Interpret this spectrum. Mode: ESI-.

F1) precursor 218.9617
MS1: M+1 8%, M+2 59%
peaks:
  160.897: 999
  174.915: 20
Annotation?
Best ion formula, uncertain: C8H5Cl2O3-. This scan alone may not settle the call. Some main peaks are unassigned, so the spectrum may be mixed. RT 35.0 min. Collision energy 35.

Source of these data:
Listed for the study as a whole: Jatropha curcas, blank sample
Instrument: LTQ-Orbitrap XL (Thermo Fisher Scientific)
This injection: isolate: KDRI2022_SE15_JC0002; organism: Jatropha curcas; tissue: fruit; dev stage: stage 2
Project: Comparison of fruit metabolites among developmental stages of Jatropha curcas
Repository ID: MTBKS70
